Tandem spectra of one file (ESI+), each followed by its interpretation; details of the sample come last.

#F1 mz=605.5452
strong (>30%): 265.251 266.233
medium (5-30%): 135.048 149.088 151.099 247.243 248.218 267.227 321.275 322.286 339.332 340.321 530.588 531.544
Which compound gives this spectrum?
Composition C39H73O4+; not identified further. A better scan would help confirm this. RT = 71.3 min

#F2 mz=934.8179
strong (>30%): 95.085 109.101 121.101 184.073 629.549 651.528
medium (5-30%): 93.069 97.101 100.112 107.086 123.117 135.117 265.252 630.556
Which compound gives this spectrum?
Fragments with one fitting formula: 135.117 C10H15+, 123.117 C9H15+, 121.101 C9H13+, 109.101 C8H13+, 107.086 C8H11+, 100.112 C6H14N+, 97.101 C7H13+, 95.085 C7H11+, 93.069 C7H9+. No confident formula. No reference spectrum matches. RT = 71.5 min

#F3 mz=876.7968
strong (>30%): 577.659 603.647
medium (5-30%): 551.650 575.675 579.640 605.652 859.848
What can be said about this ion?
Composition C55H106NO6+; not identified further. A better scan would help confirm this. RT = 71.5 min

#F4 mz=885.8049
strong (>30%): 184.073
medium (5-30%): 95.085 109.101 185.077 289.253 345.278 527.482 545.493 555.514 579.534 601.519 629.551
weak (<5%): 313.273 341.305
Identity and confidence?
Fragments with one fitting formula: 109.101 C8H13+, 95.085 C7H11+. No confident formula. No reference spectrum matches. RT = 71.6 min

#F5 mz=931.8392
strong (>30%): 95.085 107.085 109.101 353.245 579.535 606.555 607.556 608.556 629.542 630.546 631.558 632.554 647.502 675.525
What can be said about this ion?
Fragments with one fitting formula: 109.101 C8H13+, 95.085 C7H11+. No confident formula. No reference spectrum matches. RT = 71.6 min

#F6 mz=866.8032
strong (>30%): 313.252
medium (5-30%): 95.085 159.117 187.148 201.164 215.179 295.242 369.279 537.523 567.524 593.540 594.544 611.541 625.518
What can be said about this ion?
Ion formula probably C54H106NO6+. What was isolated is the M+2 isotope of that ion. RT = 71.7 min

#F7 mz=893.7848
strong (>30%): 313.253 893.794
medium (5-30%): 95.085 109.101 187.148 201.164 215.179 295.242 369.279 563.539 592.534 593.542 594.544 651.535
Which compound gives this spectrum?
Fragments with one fitting formula: 109.101 C8H13+, 95.085 C7H11+. No confident formula. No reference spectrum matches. RT = 71.7 min

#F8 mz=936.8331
strong (>30%): 311.237 [C22H31O+] 312.240 651.527
medium (5-30%): 95.085 [C7H11+] 97.101 [C7H13+] 111.117 [C8H15+] 184.072 [C9H12O4+•] 213.164 [C16H21+] 269.226 [C20H29+] 293.225 341.306 [C21H41O3+] 607.564 [C39H75O4+] 608.561 [C38H74NO4+] 652.544 [C43H72O4+•]
Best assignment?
Ion formula probably C61H110NO5+. RT = 71.7 min

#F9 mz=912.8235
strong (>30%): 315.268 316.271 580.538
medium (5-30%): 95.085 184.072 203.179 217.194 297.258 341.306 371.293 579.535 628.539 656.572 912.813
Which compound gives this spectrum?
Fragments with one fitting formula: 95.085 C7H11+. No confident formula. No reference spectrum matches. RT = 71.8 min

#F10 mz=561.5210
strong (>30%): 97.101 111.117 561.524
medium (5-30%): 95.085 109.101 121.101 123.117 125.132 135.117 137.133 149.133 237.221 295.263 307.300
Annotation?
Formula candidates: C37H69O3+ 0.89. Assuming C37H69O3+: main product ions: 307.300 C21H39O+, 295.263 C19H35O2+, 237.221 C16H29O+, 149.133 C11H17+, 137.133 C10H17+, 135.117 C10H15+, 125.132 C9H17+, 123.117 C9H15+, 121.101 C9H13+, 111.117 C8H15+, 109.101 C8H13+, 97.101 C7H13+, 95.085 C7H11+. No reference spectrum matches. RT = 71.8 min

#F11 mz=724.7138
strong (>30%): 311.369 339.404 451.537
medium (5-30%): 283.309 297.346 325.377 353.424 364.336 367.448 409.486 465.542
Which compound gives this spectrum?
Ion formula probably C46H94NO4+. A better scan would help confirm this. Some main peaks are unassigned, so the spectrum may be mixed. RT = 71.8 min

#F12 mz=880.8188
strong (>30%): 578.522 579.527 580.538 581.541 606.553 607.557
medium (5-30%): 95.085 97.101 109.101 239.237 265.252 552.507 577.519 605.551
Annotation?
Ion formula probably C55H108NO6+. What was isolated is the M+2 isotope of that ion. RT = 71.8 min

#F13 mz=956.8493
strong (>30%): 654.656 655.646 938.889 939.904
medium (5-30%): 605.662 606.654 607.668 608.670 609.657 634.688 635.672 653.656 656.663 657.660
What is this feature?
Ion formula probably C61H112NO6+. What was isolated is the M+2 isotope of that ion. RT = 71.9 min

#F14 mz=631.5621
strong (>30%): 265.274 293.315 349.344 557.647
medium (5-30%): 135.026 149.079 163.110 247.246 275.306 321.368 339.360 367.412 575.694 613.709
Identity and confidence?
Ion formula probably C41H75O4+. A better scan would help confirm this. RT = 72.0 min

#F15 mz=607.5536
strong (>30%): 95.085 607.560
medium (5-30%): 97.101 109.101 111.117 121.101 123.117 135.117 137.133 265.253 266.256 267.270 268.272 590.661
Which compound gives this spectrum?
Ion formula probably C39H73O4+. What was isolated is the M+2 isotope of that ion. RT = 72.0 min

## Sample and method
Organism: Homo sapiens
Acquired on: LTQ Orbitrap Velos
Material: Calu-3 2B4 cells
Time: 3 hours
Method: lipidomics, positive mode
Treatment: MERS-CoV delta4b mutant infection
Study: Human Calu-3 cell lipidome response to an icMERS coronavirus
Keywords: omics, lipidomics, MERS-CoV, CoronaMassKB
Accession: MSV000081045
